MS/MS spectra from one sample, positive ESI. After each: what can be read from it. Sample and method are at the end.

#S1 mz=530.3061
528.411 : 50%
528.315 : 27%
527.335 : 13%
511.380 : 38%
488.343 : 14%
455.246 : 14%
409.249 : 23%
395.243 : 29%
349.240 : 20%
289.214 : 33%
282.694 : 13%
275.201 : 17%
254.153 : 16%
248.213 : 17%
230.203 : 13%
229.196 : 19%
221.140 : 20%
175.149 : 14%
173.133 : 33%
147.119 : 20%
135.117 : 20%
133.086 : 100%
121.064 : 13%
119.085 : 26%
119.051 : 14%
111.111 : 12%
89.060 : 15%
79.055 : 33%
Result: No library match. No formula scored well. Fragments with one fitting formula: 173.133 C13H17+, 135.117 C10H15+, 119.085 C9H11+, 89.060 C4H9O2+, 79.055 C6H7+. It comes off at 6.0 min.

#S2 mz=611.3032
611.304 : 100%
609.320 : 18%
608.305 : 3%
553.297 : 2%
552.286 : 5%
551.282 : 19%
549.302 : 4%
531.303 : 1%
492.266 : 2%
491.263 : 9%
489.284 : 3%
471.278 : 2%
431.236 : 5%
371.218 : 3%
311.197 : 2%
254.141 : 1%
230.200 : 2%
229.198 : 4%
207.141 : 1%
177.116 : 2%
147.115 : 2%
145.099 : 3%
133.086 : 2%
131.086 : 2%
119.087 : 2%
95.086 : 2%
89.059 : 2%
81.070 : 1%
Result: Ion formula probably C29H48NaO12+. A better scan would help confirm this. It comes off at 6.0 min.
Peak assignments: 81.070 C6H9+; 89.059 C4H9O2+; 95.086 C7H11+; 131.086 C10H11+; 311.197 C19H28NaO2+; 371.218 C21H32NaO4+; 471.278 C21H43O11+; 549.302 C28H46NaO9+; 551.282 C27H44NaO10+; 611.304 C29H48NaO12+ (precursor)

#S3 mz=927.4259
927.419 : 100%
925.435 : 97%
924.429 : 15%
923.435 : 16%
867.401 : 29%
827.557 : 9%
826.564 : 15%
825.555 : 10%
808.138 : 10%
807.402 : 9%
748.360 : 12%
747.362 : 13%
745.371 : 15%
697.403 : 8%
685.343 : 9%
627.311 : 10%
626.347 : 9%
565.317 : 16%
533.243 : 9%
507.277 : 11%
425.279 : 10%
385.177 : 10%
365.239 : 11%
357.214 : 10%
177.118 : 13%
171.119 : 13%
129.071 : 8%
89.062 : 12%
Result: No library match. No formula scored well. Mass differences fit C2H4O2 to 867.401, C6H12O6 to 747.362. It comes off at 6.0 min.

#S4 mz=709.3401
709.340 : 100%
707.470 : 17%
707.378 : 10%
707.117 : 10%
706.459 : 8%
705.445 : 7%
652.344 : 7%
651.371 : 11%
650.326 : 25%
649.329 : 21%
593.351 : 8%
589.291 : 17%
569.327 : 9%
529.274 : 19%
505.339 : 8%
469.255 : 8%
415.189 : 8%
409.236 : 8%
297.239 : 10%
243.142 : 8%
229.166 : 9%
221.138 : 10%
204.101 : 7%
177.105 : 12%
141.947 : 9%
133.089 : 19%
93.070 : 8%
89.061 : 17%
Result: Ion formula probably C34H54NaO14+. A better scan would help confirm this. It comes off at 6.0 min.

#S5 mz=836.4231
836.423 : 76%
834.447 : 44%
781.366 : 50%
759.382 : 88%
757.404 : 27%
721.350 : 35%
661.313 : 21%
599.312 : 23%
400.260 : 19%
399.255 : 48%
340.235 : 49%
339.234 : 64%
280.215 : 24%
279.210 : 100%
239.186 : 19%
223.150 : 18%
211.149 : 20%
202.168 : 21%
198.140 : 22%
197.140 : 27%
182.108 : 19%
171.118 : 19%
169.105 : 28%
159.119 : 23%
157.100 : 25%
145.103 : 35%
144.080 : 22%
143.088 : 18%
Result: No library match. No formula scored well. Fragments with one fitting formula: 157.100 C12H13+, 144.080 C10H10N+. It comes off at 6.0 min.

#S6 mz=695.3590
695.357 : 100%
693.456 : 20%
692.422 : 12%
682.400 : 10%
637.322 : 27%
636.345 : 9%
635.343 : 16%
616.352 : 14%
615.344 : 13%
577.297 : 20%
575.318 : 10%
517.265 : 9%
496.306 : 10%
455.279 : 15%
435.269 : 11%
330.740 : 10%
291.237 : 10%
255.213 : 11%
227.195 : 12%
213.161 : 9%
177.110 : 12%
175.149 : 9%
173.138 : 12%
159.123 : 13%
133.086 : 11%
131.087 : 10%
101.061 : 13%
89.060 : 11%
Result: Ion formula probably C36H55O13+. A better scan would help confirm this. It comes off at 6.0 min.

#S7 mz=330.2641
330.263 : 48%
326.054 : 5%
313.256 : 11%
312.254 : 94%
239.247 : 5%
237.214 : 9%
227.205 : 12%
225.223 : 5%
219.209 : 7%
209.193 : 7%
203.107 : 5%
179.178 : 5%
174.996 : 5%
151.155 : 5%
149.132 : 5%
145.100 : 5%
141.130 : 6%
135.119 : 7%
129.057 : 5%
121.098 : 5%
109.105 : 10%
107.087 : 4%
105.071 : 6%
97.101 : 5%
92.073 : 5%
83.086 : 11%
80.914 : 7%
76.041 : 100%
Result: Ion formula C18H36NO4+; adduct and structure open. A better scan would help confirm this. It comes off at 6.0 min.

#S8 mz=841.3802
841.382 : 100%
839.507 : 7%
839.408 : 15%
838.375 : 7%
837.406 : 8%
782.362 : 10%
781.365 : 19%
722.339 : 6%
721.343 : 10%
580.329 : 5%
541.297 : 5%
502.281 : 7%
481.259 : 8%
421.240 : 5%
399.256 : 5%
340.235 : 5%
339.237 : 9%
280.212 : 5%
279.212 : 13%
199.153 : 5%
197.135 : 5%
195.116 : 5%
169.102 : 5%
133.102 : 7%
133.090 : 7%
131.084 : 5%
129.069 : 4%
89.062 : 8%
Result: Ion formula probably C41H54N8NaO10+. A better scan would help confirm this. It comes off at 6.0 min.
Peak assignments: 129.069 C10H9+; 131.084 C10H11+; 169.102 C13H13+; 195.116 C15H15+; 199.153 C7H20N4NaO+; 279.212 C10H27N6O3+; 782.362 C40H51N6NaO9+•; 841.382 C41H54N8NaO10+ (precursor)

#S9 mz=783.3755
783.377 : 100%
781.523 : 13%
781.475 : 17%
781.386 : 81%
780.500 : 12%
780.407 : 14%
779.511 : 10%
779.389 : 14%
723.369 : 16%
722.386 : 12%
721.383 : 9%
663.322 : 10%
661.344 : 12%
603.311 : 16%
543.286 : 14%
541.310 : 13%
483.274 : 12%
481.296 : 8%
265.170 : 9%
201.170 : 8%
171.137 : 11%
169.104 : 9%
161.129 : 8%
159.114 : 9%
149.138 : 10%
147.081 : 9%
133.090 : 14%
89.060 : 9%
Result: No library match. No formula scored well. Mass differences fit C6H12O6 to 603.311. Fragments with one fitting formula: 89.060 C4H9O2+. It comes off at 6.1 min.

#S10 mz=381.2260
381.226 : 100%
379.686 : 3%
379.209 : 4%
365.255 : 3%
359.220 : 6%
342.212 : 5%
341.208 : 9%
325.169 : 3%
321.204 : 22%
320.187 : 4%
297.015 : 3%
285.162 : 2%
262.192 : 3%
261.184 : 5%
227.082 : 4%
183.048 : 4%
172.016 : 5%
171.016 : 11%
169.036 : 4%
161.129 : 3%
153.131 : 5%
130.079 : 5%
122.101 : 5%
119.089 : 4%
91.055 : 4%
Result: Ion formula probably C19H34NaO6+. A better scan would help confirm this. It comes off at 6.1 min.

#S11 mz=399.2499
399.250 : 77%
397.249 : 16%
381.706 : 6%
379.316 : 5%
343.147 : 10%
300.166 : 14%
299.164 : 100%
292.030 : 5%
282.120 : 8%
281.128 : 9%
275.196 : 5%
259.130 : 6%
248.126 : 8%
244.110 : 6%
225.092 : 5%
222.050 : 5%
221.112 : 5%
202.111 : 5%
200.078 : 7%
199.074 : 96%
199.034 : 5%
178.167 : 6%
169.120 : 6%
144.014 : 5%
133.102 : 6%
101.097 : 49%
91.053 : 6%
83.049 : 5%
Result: Ion formula C18H40O7P+; adduct and structure open. Class: Organic phosphoric acids and derivatives. A better scan would help confirm this. It comes off at 6.1 min.
Peak assignments: 83.049 C5H7O+; 101.097 C6H13O+; 199.074 C6H16O5P+; 259.130 C9H24O6P+; 399.250 C18H40O7P+ (precursor)

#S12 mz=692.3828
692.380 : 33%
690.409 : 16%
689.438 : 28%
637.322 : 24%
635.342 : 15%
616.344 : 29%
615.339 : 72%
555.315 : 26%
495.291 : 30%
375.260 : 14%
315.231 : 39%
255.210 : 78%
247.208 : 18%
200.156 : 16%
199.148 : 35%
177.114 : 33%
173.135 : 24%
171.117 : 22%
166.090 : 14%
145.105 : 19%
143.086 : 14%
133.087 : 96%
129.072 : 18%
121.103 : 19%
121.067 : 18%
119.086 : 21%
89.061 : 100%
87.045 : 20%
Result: Ion formula probably C33H58NO14+. It comes off at 6.1 min.
Peak assignments: 119.086 C9H11+; 143.086 C11H11+; 171.117 C13H15+; 199.148 C15H19+; 200.156 C15H20+•; 255.210 C19H27+; 315.231 C21H31O2+; 555.315 C29H47O10+; 615.339 C31H51O12+; 692.380 C33H58NO14+ (precursor)

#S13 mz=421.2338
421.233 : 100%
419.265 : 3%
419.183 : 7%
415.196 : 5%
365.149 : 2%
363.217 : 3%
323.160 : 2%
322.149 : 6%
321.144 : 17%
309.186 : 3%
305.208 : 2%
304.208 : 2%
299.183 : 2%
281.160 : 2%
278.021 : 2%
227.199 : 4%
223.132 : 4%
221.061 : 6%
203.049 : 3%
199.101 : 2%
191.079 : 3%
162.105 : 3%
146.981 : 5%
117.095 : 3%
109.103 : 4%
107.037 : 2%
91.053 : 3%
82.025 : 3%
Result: Tentatively Tri(butoxyethyl)phosphate, CCCCOCCOP(=O)(OCCOCCCC)OCCOCCCC (C18H39O7P, [M+Na]+). It comes off at 6.1 min.

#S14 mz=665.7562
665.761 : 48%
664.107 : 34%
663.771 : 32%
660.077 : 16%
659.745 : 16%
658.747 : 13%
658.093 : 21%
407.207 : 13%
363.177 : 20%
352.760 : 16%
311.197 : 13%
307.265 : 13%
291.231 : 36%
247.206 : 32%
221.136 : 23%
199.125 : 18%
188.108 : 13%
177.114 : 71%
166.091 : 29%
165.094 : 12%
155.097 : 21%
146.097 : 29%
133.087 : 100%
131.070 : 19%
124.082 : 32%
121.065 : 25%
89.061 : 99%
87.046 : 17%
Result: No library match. No formula scored well. Fragments with one fitting formula: 146.097 C10H12N+, 121.065 C8H9O+. It comes off at 6.1 min.

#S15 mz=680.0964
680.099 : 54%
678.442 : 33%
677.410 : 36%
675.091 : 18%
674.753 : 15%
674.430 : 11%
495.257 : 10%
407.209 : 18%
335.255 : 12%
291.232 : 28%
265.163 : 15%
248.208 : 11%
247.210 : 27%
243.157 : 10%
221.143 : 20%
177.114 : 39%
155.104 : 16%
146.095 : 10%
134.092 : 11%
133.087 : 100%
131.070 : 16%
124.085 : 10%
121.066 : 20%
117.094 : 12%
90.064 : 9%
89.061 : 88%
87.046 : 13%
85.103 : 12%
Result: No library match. No formula scored well. Fragments with one fitting formula: 146.095 C10H12N+, 131.070 C6H11O3+, 121.066 C8H9O+, 89.061 C4H9O2+. Possible markers: 89.061 (polyethylene glycol unit). It comes off at 6.1 min.

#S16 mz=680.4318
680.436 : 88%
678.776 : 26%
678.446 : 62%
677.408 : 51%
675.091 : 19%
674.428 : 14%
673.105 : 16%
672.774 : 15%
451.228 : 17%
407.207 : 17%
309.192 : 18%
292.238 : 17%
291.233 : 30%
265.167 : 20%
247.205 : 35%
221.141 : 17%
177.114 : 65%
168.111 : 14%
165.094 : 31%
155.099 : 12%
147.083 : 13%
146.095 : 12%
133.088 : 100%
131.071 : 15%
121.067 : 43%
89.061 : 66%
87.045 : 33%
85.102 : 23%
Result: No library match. No formula scored well. Fragments with one fitting formula: 146.095 C10H12N+, 131.071 C6H11O3+, 85.102 C6H13+. It comes off at 6.1 min.

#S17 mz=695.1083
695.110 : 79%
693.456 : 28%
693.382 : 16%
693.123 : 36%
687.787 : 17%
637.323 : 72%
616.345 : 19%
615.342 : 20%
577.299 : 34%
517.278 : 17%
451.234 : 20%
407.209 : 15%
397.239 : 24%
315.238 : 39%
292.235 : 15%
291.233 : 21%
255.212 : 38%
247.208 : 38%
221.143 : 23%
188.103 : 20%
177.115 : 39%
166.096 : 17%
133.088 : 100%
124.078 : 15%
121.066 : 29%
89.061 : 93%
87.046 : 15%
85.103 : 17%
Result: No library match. No formula scored well. Fragments with one fitting formula: 121.066 C8H9O+. It comes off at 6.1 min.

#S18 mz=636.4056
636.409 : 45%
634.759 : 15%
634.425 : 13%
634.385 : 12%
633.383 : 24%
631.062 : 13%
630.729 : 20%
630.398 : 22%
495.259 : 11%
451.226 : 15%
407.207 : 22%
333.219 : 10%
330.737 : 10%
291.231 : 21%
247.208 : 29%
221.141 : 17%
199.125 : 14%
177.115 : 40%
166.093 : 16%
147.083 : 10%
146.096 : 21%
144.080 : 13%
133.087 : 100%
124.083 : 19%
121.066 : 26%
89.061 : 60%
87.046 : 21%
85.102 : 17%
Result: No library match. No formula scored well. Fragments with one fitting formula: 146.096 C10H12N+, 85.102 C6H13+. It comes off at 6.1 min.

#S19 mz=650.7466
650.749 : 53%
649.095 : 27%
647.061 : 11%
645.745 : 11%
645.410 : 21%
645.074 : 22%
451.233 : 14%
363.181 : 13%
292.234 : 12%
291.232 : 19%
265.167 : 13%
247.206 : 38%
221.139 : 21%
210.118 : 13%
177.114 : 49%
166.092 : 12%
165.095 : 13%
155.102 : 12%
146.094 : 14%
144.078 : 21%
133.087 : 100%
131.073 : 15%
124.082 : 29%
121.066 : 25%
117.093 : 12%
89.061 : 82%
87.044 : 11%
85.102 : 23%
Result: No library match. No formula scored well. Fragments with one fitting formula: 87.044 C4H7O2+, 85.102 C6H13+. It comes off at 6.1 min.

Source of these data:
Species: Homo sapiens
Acquired on: maXis
Study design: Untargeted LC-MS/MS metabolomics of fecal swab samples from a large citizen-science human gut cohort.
Material: feces
Extract: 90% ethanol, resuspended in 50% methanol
Data set: AmericanGut3K dataset
MassIVE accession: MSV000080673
